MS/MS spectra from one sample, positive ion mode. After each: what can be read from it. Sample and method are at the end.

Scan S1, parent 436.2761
strong (>30%): 155.0093 [C3H8O5P+]
medium (5-30%): 67.0517 95.0863 [C7H11+] 98.9834 [H4O4P+] 121.1006 [C9H13+] 135.1168 [C10H15+] 137.1333 [C10H17+] 247.2415 [C18H31+] 263.2398 265.2512 [C18H33O+]
weak (<5%): 79.0537 81.0704 111.1153 [C8H15+] 165.1571 245.2279
Best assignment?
Ion formula probably C21H43NO6P+. Confidence 0.89. It comes off at 1.0 min.

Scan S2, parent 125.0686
strong (>30%): 81.0459 [C4H5N2+ (loss of C2H4O)] 96.0671
medium (5-30%): 42.0347 [C2H4N+ (loss of C4H5NO)] 56.0485 [C3H6N+ (loss of C3H3NO)] 70.0637 [C4H8N+ (loss of C2HNO)] 80.0382 80.0488 [C5H6N+ (loss of CH3NO)] 84.0429 [C4H6NO+ (loss of C2H3N)] 93.0123 95.0614 [C5H7N2+ (loss of CH2O)] 97.0752 [C5H9N2+ (loss of CO)] 98.0472 125.0707 [C6H9N2O+ precursor]
weak (<5%): 82.0629
Best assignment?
C6H9N2O+; most likely C6H8N2O as [M+H]+. No structure assigned. Confidence 0.83. It comes off at 0.9 min.

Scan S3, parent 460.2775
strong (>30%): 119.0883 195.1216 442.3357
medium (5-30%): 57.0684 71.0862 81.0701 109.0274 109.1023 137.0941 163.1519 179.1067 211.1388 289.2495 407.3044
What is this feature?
Small ions: 109.1023 C8H13+, 81.0701 C6H9+, 71.0862 C5H11+, 57.0684 C4H9+. No formula scored well. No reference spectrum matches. It comes off at 1.0 min.

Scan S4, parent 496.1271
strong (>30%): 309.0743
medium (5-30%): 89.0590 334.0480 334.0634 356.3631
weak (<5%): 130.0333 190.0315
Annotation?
Small ions: 89.0590 C4H9O2+. Formula candidates: C22H26NO10S+ (89% of fragment height). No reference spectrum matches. It comes off at 0.9 min.

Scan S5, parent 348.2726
strong (>30%): 186.2207 [C12H28N+]
medium (5-30%): 57.0684 [C4H9+] 70.0631 [C4H8N+] 71.0852 [C5H11+] 85.0258 85.0971 88.0759 [C4H10NO+] 98.9817 102.0880 106.0899 118.0639 [C8H8N+] 139.0021 200.2001 [C12H26NO+] 218.2186 228.2280 330.2645 [C18H36NO4+ (loss of H2O)]
weak (<5%): 122.0748 218.2048
What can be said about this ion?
Ion formula probably C18H38NO5+. Confidence 0.65. It comes off at 0.9 min.
Candidates for C18H37NO5 [M+H]+, with the chance of each: 2-(dodecylamino)-6-(hydroxymethyl)oxane-3,4,5-triol, CCCCCCCCCCCCNC1OC(CO)C(O)C(O)C1O: 0.29; none of these: 0.71

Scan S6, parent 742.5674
strong (>30%): 406.3552 742.5751 [C42H81NO7P+ precursor]
medium (5-30%): 184.0735 300.2894 [C18H38NO2+] 344.3167 [C20H42NO3+] 601.5159 [C39H69O4+]
weak (<5%): 256.2648
Annotation?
C42H81NO7P+; most likely C42H80NO7P as [M+H]+. No structure assigned. Class: Glycerophospholipids. This scan alone may not settle the call. Confidence 0.81. It comes off at 0.9 min.

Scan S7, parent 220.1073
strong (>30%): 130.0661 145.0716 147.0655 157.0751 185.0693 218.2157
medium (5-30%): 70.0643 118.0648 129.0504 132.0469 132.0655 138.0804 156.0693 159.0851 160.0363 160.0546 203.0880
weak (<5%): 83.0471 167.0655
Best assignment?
Neutral losses: H2O + NH3 to 185.0693. Formula candidates: C11H14N3O2+ (51% of fragment height). The first would be C11H13N3O2 as [M+H]+. Assuming C11H14N3O2+: peaks explained: 185.0693 C11H9N2O+, 157.0751 C10H9N2+, 130.0661 C9H8N+, 118.0648 C8H8N+, 70.0643 C4H8N+. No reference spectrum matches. It comes off at 1.0 min.

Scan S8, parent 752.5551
strong (>30%): 361.2713 [C23H37O3+] 611.5403 [C41H71O3+] 752.5604 [C43H79NO7P+ precursor]
medium (5-30%): 184.0719 [C5H15NO4P+] 364.2535 387.2931 388.2944 389.2991 390.2822 391.2777 392.2948 750.5701
weak (<5%): 121.1018 330.2815 [C22H36NO+] 362.2801 363.2949 389.3166 392.2668 484.2903 609.5112 609.5215 732.5403
Which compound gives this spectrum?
Ion formula probably C43H79NO7P+. Class: Glycerophospholipids. Confidence 0.84. It comes off at 0.8 min.

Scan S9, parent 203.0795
strong (>30%): 130.0655 [C9H8N+ (loss of C2H3NO2)] 132.0426 [C8H6NO+ (loss of C3H5NO)]
medium (5-30%): 144.0640 157.0751 [C10H9N2+ (loss of CH2O2)] 158.0612 [C10H8NO+ (loss of CH3NO)]
weak (<5%): 44.0484 [C2H6N+] 77.0372 [C6H5+] 84.0425 [C4H6NO+] 104.0525 105.0370 113.0420 114.0908 118.0691
Best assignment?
C11H11N2O2+; most likely C11H10N2O2 as [M+H]+. No structure assigned. Confidence 0.78. It comes off at 0.9 min.
Candidates for C11H10N2O2 [M+H]+, with the chance of each: Vasicinone, O=c1c2ccccc2nc2n1CCC2O: 0.26; O=C1c2ccccc2N2CC3NC3C12O: 0.03; none of these: 0.71

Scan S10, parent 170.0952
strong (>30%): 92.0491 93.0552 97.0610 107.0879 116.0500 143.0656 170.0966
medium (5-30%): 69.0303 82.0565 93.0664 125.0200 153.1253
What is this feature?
Ion formula probably C12H12N+. It comes off at 0.9 min.

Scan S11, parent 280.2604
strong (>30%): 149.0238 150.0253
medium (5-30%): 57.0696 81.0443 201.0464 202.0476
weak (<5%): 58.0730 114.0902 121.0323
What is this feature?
Ion formula probably C18H34NO+. This ion alone may not settle the call. Some main peaks are unassigned, so the spectrum may be mixed. It comes off at 1.0 min.

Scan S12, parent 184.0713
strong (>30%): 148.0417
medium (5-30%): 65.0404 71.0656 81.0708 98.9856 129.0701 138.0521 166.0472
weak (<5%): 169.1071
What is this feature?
Ion formula probably C5H15NO4P+. May be an in-source fragment. Some main peaks are unassigned, so the spectrum may be mixed. It comes off at 0.9 min.

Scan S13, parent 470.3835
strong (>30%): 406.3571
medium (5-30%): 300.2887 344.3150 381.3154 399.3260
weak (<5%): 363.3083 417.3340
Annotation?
Composition C27H52NO5+; not identified further. This scan alone may not settle the call. Some main peaks are unassigned, so the spectrum may be mixed. It comes off at 0.9 min.

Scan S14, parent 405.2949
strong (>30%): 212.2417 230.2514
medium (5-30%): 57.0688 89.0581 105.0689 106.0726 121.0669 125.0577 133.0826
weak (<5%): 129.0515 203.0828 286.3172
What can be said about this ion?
Composition C18H42N2NaO6+; not identified further. This ion alone may not settle the call. It comes off at 0.9 min.

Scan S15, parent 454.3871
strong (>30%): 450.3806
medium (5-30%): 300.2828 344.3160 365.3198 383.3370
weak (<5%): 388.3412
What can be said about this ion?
Ion formula probably C27H52NO4+. Some main peaks are unassigned, so the spectrum may be mixed. It comes off at 1.0 min.

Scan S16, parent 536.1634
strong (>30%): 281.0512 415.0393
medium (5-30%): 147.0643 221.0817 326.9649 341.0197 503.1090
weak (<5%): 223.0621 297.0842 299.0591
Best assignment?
Likely siloxane background ion. Confidence 0.95. It comes off at 0.9 min.

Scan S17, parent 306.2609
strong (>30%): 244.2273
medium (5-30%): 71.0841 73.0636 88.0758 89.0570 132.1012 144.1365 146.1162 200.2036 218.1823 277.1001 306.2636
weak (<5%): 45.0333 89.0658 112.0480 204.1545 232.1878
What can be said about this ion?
Small ions: 88.0758 C4H10NO+, 71.0841 C5H11+. Formula candidates: C16H36NO4+ (64% of fragment height). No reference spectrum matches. It comes off at 1.0 min.

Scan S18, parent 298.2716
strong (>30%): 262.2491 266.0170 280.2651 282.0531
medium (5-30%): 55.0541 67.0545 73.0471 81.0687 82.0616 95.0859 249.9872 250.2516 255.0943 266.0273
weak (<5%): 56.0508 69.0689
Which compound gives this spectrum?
Ion formula probably C18H36NO2+. Some main peaks are unassigned, so the spectrum may be mixed. It comes off at 1.0 min.

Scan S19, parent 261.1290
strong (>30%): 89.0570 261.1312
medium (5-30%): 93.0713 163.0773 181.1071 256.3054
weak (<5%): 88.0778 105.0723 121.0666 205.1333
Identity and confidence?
Composition C10H22NaO6+; not identified further. This ion alone may not settle the call. It comes off at 1.0 min.

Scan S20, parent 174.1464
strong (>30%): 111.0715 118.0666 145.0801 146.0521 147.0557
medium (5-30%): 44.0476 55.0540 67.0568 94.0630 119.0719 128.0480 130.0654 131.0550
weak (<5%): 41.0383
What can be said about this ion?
Small ions: 44.0476 C2H6N+. No formula scored well. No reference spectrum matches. It comes off at 0.9 min.

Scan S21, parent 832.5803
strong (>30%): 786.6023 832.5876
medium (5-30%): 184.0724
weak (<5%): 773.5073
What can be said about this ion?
Ion formula probably C46H84NNaO8P+. It comes off at 0.9 min.

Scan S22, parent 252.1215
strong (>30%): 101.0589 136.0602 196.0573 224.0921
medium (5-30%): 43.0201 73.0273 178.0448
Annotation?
Neutral losses: C2H4 to 224.0921, C4H8 to 196.0573. Formula candidates: C13H18NO4+ (82% of fragment height). The first would be C13H17NO4 as [M+H]+. Assuming C13H18NO4+: main product ions: 224.0921 C11H14NO4+, 196.0573 C9H10NO4+, 136.0602 C4H10NO4+, 101.0589 C5H9O2+, 73.0273 C3H5O2+. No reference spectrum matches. It comes off at 0.9 min.

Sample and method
Study design: Metabolites in vinegar were profiled by UPLC-QTOF-MS.
Preparation in this study: UPLC-QTOF-MS of vinegar, positive mode.
Run type: pooled QC
Method: positive mode UPLC-QTOF
Dataset: Analysis of metabolites in vinegar using UPLC-Qtof-MS
Keywords: vinegar
